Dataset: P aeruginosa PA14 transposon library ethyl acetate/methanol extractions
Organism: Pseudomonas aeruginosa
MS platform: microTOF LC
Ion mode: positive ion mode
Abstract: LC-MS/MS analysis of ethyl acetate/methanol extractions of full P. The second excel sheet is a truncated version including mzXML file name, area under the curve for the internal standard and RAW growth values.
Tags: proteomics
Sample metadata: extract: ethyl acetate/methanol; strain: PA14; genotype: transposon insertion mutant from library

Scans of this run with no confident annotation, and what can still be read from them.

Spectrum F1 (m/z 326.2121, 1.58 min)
	291.0500   8
	272.1208   10
	257.0473   6
	253.8688   7
	234.9002   8
	231.0669   7
	214.1143   9
	213.1249   100
	183.1458   10
	180.1135   8 C9H14N3O+ (C7H14O3 lost)
	176.0816   7 C9H10N3O+ (C7H18O3 lost)
	172.0535   7
	139.1139   6
	121.9941   7
	116.0698   7 C5H10NO2+
	110.0723   6 C5H8N3+
	86.0989   12
	69.0750   8
Annotation: Ion C16H28N3O4+, likely [M+H]+ of C16H27N3O4; structure open. A better scan would help confirm this. (p = 0.72).
Structure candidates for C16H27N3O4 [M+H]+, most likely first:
- Ile-Pro-Pro, CCC(C)C(N)C(=O)N1CCCC1C(=O)N1CCCC1C(=O)O, p=0.22
- Leu-Pro-Pro, CC(C)CC(N)C(=O)N1CCCC1C(=O)N1CCCC1C(=O)O, p=0.21
- Pro-Ile-Pro, CCC(C)C(NC(=O)C1CCCN1)C(=O)N1CCCC1C(=O)O, p=0.03
- none of these, p=0.54

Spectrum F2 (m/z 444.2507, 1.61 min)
	283.1334   7
	244.1259   9 C5H18N5O6+
	230.1145   40 C9H16N3O4+
	226.0079   8 C7H4N3O6+
	217.1466   7
	215.1402   100 C10H19N2O3+
	213.0800   9
	212.0949   8
	209.0058   7
	202.1191   9 C8H16N3O3+
	186.0901   9 C12H12NO+
	185.1675   9
	185.0897   17
	184.1049   13
	149.0818   7
	147.0817   11 C10H11O+
	140.0754   17
	86.0988   7
Annotation: Ion C19H34N5O7+, likely [M+H]+ of C19H33N5O7; structure open. A better scan would help confirm this. (p = 0.84).
Structure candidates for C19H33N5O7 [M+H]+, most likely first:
- CC(C)C(NC(=O)C1CCCN1C(=O)C(NC(=O)C(N)CCC(N)=O)C(C)O)C(=O)O (in silico), p=0.11
- none of these, p=0.89

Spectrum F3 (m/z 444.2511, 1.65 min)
	381.2140   7 C18H29N4O5+ (CH5NO2 lost)
	354.1584   7 C17H24NO7+ (C2H10N4 lost)
	316.1872   9 C14H26N3O5+ (C5H8N2O2 lost)
	230.1113   49
	222.1166   7
	216.1419   12
	215.1385   100 C10H19N2O3+
	213.0871   14 C9H13N2O4+
	202.1214   13 C13H16NO+
	194.0868   11
	185.1622   7
	184.1097   21
	181.0984   11 C9H13N2O2+
	167.0787   7
	157.0937   11
	140.0730   30
	133.0630   6
	128.1090   7
Annotation: Ion C19H34N5O7+, likely [M+H]+ of C19H33N5O7; structure open. (p = 0.83).
Structure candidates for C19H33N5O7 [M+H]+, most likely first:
- CC(C)C(NC(=O)C1CCCN1C(=O)C(NC(=O)C(N)CCC(N)=O)C(C)O)C(=O)O (in silico), p=0.14
- CC(C)C(NC(=O)C1CCCN1C(=O)C(CCC(N)=O)NC(=O)C(N)C(C)O)C(=O)O (in silico), p=0.03
- none of these, p=0.83

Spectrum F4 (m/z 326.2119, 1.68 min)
	307.0313   6
	239.0706   4
	235.0469   4
	214.1217   12 C14H16NO+ (C2H12N2O3 lost)
	213.1239   100 C10H17N2O3+ (C6H11NO lost)
	212.9713   4
	195.0829   4
	190.0238   5
	185.0919   4 C8H13N2O3+ (C8H15NO lost)
	183.1666   5
	172.0453   4
	167.1727   5
	147.0500   7
	146.0315   8
	116.0731   8
	98.0616   5 C5H8NO+
	86.0976   23 C5H12N+
	70.0651   7 C4H8N+
Annotation: Ion C16H28N3O4+, likely [M+H]+ of C16H27N3O4; structure open. A better scan would help confirm this. (p = 0.72).
Structure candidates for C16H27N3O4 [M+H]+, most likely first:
- Ile-Pro-Pro, CCC(C)C(N)C(=O)N1CCCC1C(=O)N1CCCC1C(=O)O, p=0.22
- Leu-Pro-Pro, CC(C)CC(N)C(=O)N1CCCC1C(=O)N1CCCC1C(=O)O, p=0.21
- Pro-Ile-Pro, CCC(C)C(NC(=O)C1CCCN1)C(=O)N1CCCC1C(=O)O, p=0.03
- none of these, p=0.54

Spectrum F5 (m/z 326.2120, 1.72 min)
	275.0987   5
	232.1244   5
	214.1267   14
	213.1219   100 C10H17N2O3+ (C6H11NO lost)
	192.0854   4
	190.0414   6
	187.1441   4 C9H19N2O2+ (C7H9NO2 lost)
	183.1490   6 C10H19N2O+ (C6H9NO3 lost)
	172.0453   7
	167.1508   5
	139.0839   5
	136.0488   5 C6H6N3O+ (C10H22O3 lost)
	116.0739   9
	115.0354   4
	110.0523   5
	98.0680   5
	86.0954   5 C5H12N+
	70.0661   18 C4H8N+
Annotation: Ion C16H28N3O4+, likely [M+H]+ of C16H27N3O4; structure open. A better scan would help confirm this. (p = 0.73).
Structure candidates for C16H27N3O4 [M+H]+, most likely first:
- Ile-Pro-Pro, CCC(C)C(N)C(=O)N1CCCC1C(=O)N1CCCC1C(=O)O, p=0.22
- Leu-Pro-Pro, CC(C)CC(N)C(=O)N1CCCC1C(=O)N1CCCC1C(=O)O, p=0.21
- Pro-Ile-Pro, CCC(C)C(NC(=O)C1CCCN1)C(=O)N1CCCC1C(=O)O, p=0.03
- none of these, p=0.54

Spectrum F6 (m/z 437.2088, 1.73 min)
	394.0835   7
	352.1824   8
	309.1683   7
	284.1645   8 C18H22NO2+ (C2H7N3O5 lost)
	263.7433   7
	233.1257   8
	229.1623   7
	212.1046   7
	209.1168   7 C12H17O3+
	207.1181   18 C16H15+
	204.1144   7
	203.1029   100 C8H15N2O4+
	197.1359   7
	187.0656   7
	151.0262   6
	136.0806   32
	84.0415   10
	70.0663   7 C4H8N+
Annotation: Best ion formula, uncertain: C20H29N4O7+. A better scan would help confirm this. (p = 0.72).
Structure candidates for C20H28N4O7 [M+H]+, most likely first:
- CC(NC(=O)C(N)Cc1ccc(O)cc1)C(=O)N1CCCC1C(=O)NC(CO)C(=O)O (in silico), p=0.06
- CC(N)C(=O)NC(Cc1ccc(O)cc1)C(=O)N1CCCC1C(=O)NC(CO)C(=O)O (in silico), p=0.04
- none of these, p=0.90

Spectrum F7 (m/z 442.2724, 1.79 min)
	329.1858   3
	244.1308   15 C10H18N3O4+ (C10H18N2O2 lost)
	231.1147   9
	230.1136   100 C9H16N3O4+
	214.0845   2
	213.0882   27 C9H13N2O4+
	185.1649   13 C10H21N2O+
	159.0811   2
	147.0746   3
	140.0722   3
	133.0594   9
	116.0757   4
	87.1012   3
	86.0977   13 C5H12N+
	72.0803   3
	70.0680   18
Annotation: Ion C20H36N5O6+, likely [M+H]+ of C20H35N5O6; structure open. (p = 0.84).
Structure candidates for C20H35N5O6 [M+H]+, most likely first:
- CCC(C)C(N)C(=O)NC(C(=O)N1CCCC1C(=O)NC(CC(N)=O)C(=O)O)C(C)C (in silico), p=0.06
- CC(C)CC(N)C(=O)NC(C(=O)N1CCCC1C(=O)NC(CC(N)=O)C(=O)O)C(C)C (in silico), p=0.04
- none of these, p=0.90

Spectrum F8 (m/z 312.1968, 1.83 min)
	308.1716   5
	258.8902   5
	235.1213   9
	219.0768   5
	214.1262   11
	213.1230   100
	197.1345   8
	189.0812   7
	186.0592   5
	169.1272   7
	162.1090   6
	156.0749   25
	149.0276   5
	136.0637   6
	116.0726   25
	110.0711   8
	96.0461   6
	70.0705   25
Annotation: Best ion formula, uncertain: C20H26NO2+. A better scan would help confirm this. Much of the strong signal is not assigned to this ion.

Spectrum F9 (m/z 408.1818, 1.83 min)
	285.0678   5
	280.0748   5
	273.0787   7
	246.1215   12
	245.1127   100 C10H17N2O5+ (C9H9NO2 lost)
	233.1355   7
	213.1287   12 C15H17O+ (C4H9N3O6 lost)
	183.1114   5 C9H15N2O2+
	154.0807   6 C3H12N3O4+
	148.0613   6 C5H10NO4+
	147.0702   6
	136.0758   18 C8H10NO+
	119.0530   5
	118.0699   6
	111.0948   6
	107.0508   7 C7H7O+
	84.0824   7 C5H10N+
	70.0675   14
Annotation: Tentatively Tyr-Pro-Glu, NC(Cc1ccc(O)cc1)C(=O)N1CCCC1C(=O)NC(CCC(=O)O)C(=O)O or a related isomer (C19H25N3O7, [M+H]+). A better scan would help confirm this. (p = 0.56).
Structure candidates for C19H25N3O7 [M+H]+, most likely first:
- Tyr-Pro-Glu, NC(Cc1ccc(O)cc1)C(=O)N1CCCC1C(=O)NC(CCC(=O)O)C(=O)O, p=0.56
- none of these, p=0.44

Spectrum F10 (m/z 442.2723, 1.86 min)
	245.1294   6
	244.1298   90 C10H18N3O4+ (C10H18N2O2 lost)
	233.0655   7 C10H9N4O3+
	232.1115   4
	231.1176   11
	230.1153   100
	227.1008   18
	215.1325   3
	213.0907   22 C14H13O2+
	212.1029   3
	186.1660   4
	185.1642   8 C10H21N2O+
	173.1309   17 C13H17+
	147.0798   35 C10H11O+
	133.0624   5 C4H9N2O3+
	130.0502   4 C5H8NO3+
	86.0982   11 C5H12N+
	70.0672   9
Annotation: Ion C20H36N5O6+, likely [M+H]+ of C20H35N5O6; structure open. (p = 0.83).
Structure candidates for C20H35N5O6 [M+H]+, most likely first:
- CCC(C)C(N)C(=O)NC(C(=O)N1CCCC1C(=O)NC(CC(N)=O)C(=O)O)C(C)C (in silico), p=0.06
- CC(C)CC(N)C(=O)NC(C(=O)N1CCCC1C(=O)NC(CC(N)=O)C(=O)O)C(C)C (in silico), p=0.04
- none of these, p=0.90

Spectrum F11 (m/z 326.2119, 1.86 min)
	322.1688   7
	243.1286   5
	214.1246   18 C14H16NO+ (C2H12N2O3 lost)
	213.1244   100 C10H17N2O3+ (C6H11NO lost)
	209.1128   5
	190.0343   11
	183.1511   9 C10H19N2O+ (C6H9NO3 lost)
	180.0539   7
	177.1237   6 C7H17N2O3+ (C9H11NO lost)
	166.0622   4 C7H8N3O2+ (C9H20O2 lost)
	162.0537   4 C9H8NO2+ (C7H20N2O2 lost)
	146.0206   6 C3H4N3O4+ (C13H24 lost)
	118.0769   5
	116.0747   10
	110.0725   5
	86.0971   10 C5H12N+
	70.0655   14 C4H8N+
	69.0698   4 C5H9+
Annotation: Best ion formula, uncertain: C16H28N3O4+. A better scan would help confirm this. (p = 0.78).
Structure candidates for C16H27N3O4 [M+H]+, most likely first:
- Ile-Pro-Pro, CCC(C)C(N)C(=O)N1CCCC1C(=O)N1CCCC1C(=O)O, p=0.24
- Leu-Pro-Pro, CC(C)CC(N)C(=O)N1CCCC1C(=O)N1CCCC1C(=O)O, p=0.23
- none of these, p=0.53

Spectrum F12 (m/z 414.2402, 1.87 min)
	282.7482   8
	275.1579   7 C12H23N2O5+ (C6H9N3O lost)
	272.8473   7
	261.1121   10 C15H17O4+ (C3H15N5O2 lost)
	245.1390   24 C12H21O5+ (C6H11N5O lost)
	244.1285   100 C10H18N3O4+ (C8H14N2O2 lost)
	229.1529   9 C11H21N2O3+ (C7H11N3O3 lost)
	227.1093   25 C15H15O2+ (C3H17N5O4 lost)
	213.1234   55 C10H17N2O3+
	211.1034   7 C5H15N4O5+
	203.0960   8
	187.0658   8
	147.0765   34 C5H11N2O3+
	143.1194   20 C7H15N2O+
	130.0550   17
	115.0902   10
	86.0955   8 C5H12N+
	70.0685   14
Annotation: Best ion formula, uncertain: C18H32N5O6+. A better scan would help confirm this. (p = 0.61)

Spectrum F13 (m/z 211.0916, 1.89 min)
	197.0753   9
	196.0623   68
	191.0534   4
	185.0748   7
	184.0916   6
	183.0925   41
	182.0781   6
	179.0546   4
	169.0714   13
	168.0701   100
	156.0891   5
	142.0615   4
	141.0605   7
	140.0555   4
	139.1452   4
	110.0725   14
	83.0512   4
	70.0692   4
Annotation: Best ion formula, uncertain: C10H15N2OS+. Another ion of the same compound would help confirm this.

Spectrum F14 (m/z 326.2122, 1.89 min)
	273.0895   5
	253.0980   7
	218.0593   5
	217.1191   4
	214.1260   14
	213.1249   100 C15H17O+ (C6H11NO lost)
	211.1375   8
	210.0767   4
	194.1228   4
	190.0262   10
	184.1567   5
	183.1507   18
	181.0903   5
	145.0782   5
	127.0439   4
	116.0737   10
	86.0931   7
	70.0634   12 C4H8N+
Annotation: Best ion formula, uncertain: C21H28NO2+. A better scan would help confirm this. (p = 0.71)

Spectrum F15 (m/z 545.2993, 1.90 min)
	348.1831   11
	331.1607   23
	317.2022   13
	316.1842   33
	308.1608   8
	304.1484   12
	244.1286   13 C10H18N3O4+
	230.1150   100
	216.1434   11 C8H18N5O2+
	215.1435   88 C15H19O+
	213.0880   19
	212.1039   11 C9H14N3O3+
	202.1211   9
	199.1129   18
	195.0846   10
	171.1153   10 C13H15+
	119.0847   18 C9H11+
	70.0692   15
Annotation: Best ion formula, uncertain: C23H41N6O9+. A better scan would help confirm this. (p = 0.70).
Structure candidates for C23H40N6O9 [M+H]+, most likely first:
- CC(C)C(NC(=O)C1CCCN1C(=O)C(NC(=O)C(CCC(N)=O)NC(=O)C(N)C(C)O)C(C)O)C(=O)O (in silico), p=0.12
- none of these, p=0.88

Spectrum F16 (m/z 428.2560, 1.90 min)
	314.1699   20 C14H24N3O5+ (C5H10N2O lost)
	245.1403   12 C12H21O5+ (C7H13N5O lost)
	244.1296   100 C10H18N3O4+ (C9H16N2O2 lost)
	240.0870   8 C11H14NO5+ (C8H20N4O lost)
	231.1158   10
	227.0987   20 C5H15N4O6+
	217.1226   23 C14H17O2+
	213.1132   8
	211.1458   9
	202.0890   8
	197.1271   18
	196.1350   8 C11H18NO2+
	183.1517   18
	157.1370   8
	147.0788   27
	130.0517   21
	126.0544   9 C6H8NO2+
	86.0960   16 C5H12N+
Annotation: Ion C19H34N5O6+, likely [M+H]+ of C19H33N5O6; structure open. A better scan would help confirm this. (p = 0.77).
Structure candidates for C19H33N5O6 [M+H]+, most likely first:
- CCC(C)C(NC(=O)C(C)N)C(=O)N1CCCC1C(=O)NC(CCC(N)=O)C(=O)O (in silico), p=0.09
- CC(C)CC(NC(=O)C(C)N)C(=O)N1CCCC1C(=O)NC(CCC(N)=O)C(=O)O (in silico), p=0.06
- none of these, p=0.85

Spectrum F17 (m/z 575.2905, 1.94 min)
	438.1402   8
	429.2084   15
	428.2154   100
	410.2151   9
	331.1620   61
	314.1365   10
	313.1602   16
	263.1229   9
	258.1282   8
	245.1278   44 C14H17N2O2+
	244.1281   20 C10H18N3O4+
	234.1092   27 C8H16N3O5+
	226.1224   39 C15H16NO+
	218.1411   18
	217.1328   56 C13H17N2O+
	216.1050   10
	201.1182   11
	120.0813   27 C8H10N+
Annotation: Tentatively NC(=O)CCC(NC(=O)C1CCCN1C(=O)C1CCCN1C(=O)C(N)Cc1ccccc1)C(=O)NC(CO)C(=O)O or a related isomer (C27H38N6O8, [M+H]+). A better scan would help confirm this. (p = 0.58).
Structure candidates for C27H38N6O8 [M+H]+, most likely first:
- NC(=O)CCC(NC(=O)C1CCCN1C(=O)C1CCCN1C(=O)C(N)Cc1ccccc1)C(=O)NC(CO)C(=O)O, p=0.58
- none of these, p=0.42

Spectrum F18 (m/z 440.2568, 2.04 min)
	328.1636   11 C18H22N3O3+ (C7H12O lost)
	327.1745   37 C24H23O+ (CH11N3O3 lost)
	326.2017   16
	311.1409   9
	309.1530   14
	243.1878   9 C16H23N2+ (C9H11NO4 lost)
	230.1139   38 C9H16N3O4+
	229.1559   54
	213.0958   26
	212.1029   100 C9H14N3O3+
	211.1452   29 C11H19N2O2+
	199.0735   12
	196.0667   18
	184.1100   33
	183.1467   19
	171.0794   15 C12H11O+
	153.0616   10
	86.0988   15
Annotation: Best ion formula, uncertain: C25H34N3O4+. Possibly formed in the source. (p = 0.68)

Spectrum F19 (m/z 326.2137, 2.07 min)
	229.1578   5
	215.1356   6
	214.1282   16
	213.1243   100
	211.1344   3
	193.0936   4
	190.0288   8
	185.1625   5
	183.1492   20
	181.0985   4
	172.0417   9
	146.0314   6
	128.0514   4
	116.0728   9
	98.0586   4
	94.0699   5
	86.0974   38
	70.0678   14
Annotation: Best ion formula, uncertain: C21H28NO2+. A better scan would help confirm this. Much of the strong signal is not assigned to this ion.

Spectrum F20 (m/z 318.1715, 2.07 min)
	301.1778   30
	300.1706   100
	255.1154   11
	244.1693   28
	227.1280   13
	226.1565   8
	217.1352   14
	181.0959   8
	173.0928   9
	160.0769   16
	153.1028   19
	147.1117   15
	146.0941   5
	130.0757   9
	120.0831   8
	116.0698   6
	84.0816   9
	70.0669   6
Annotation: Best ion formula, uncertain: C18H24NO4+. A better scan would help confirm this. Much of the strong signal is not assigned to this ion.

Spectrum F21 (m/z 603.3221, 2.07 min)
	603.3171   7 precursor
	504.2483   6 C24H34N5O7+ (C5H9NO lost)
	408.2032   4
	407.1960   9
	360.1880   4
	272.0681   3
	261.1227   11 C14H17N2O3+
	245.1304   9
	244.1301   100 C10H18N3O4+
	233.1242   4 C8H17N4O4+
	227.1056   5
	215.1347   6
	197.1289   18 C10H17N2O2+
	169.1373   10
	147.0768   16 C5H11N2O3+
	136.0750   5 C8H10NO+
	130.0498   3
	86.0988   4
Annotation: [M+H]+ of C29H42N6O8; probably CC(C)C(N)C(=O)N1CCCC1C(=O)NC(Cc1ccc(O)cc1)C(=O)N1CCCC1C(=O)NC(CCC(N)=O)C(=O)O or a near isomer. A better scan would help confirm this. (p = 0.73).
Structure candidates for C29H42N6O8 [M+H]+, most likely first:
- CC(C)C(N)C(=O)N1CCCC1C(=O)NC(Cc1ccc(O)cc1)C(=O)N1CCCC1C(=O)NC(CCC(N)=O)C(=O)O, p=0.73
- none of these, p=0.27

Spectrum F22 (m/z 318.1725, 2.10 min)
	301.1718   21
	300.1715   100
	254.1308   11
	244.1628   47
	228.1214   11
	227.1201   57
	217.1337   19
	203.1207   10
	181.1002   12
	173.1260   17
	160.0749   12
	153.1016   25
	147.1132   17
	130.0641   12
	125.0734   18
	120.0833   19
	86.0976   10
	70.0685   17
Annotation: Best ion formula, uncertain: C18H24NO4+. A better scan would help confirm this. Much of the strong signal is not assigned to this ion.

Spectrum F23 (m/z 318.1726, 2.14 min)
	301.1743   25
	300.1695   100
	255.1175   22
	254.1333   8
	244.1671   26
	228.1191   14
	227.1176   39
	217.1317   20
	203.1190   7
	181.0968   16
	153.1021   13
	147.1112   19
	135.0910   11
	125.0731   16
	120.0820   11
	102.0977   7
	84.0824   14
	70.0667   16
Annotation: Best ion formula, uncertain: C18H24NO4+. A better scan would help confirm this. Much of the strong signal is not assigned to this ion.

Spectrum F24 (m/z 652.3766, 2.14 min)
	634.3602   11 C30H48N7O8+ (H2O lost)
	436.2562   4
	427.2523   3
	391.2335   4
	339.2017   15
	322.1768   13
	321.1931   4
	315.1762   14
	314.1727   100
	296.1610   7
	294.1813   4 C15H24N3O3+
	276.1755   6
	226.1214   5 C15H16NO+
	217.1182   26
	211.1477   6 C16H19+
	208.1086   15 C10H14N3O2+
	198.1232   7 C9H16N3O2+
	181.0994   4
Annotation: Ion C30H50N7O9+, likely [M+H]+ of C30H49N7O9; structure open. Class: Polypeptides. (p = 0.90).
Structure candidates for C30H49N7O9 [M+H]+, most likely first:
- CC(C)CC(NC(=O)C1CCCN1C(=O)C(N)CCC(N)=O)C(=O)N1CCCC1C(=O)N1CCCC1C(=O)NC(C(=O)O)C(C)O (in silico), p=0.13
- none of these, p=0.87

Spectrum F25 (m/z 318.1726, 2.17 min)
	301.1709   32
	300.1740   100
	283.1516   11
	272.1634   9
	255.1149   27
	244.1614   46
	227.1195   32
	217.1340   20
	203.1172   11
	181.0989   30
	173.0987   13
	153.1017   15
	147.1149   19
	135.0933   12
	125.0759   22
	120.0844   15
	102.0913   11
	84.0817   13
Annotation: Best ion formula, uncertain: C18H24NO4+. A better scan would help confirm this. Much of the strong signal is not assigned to this ion.
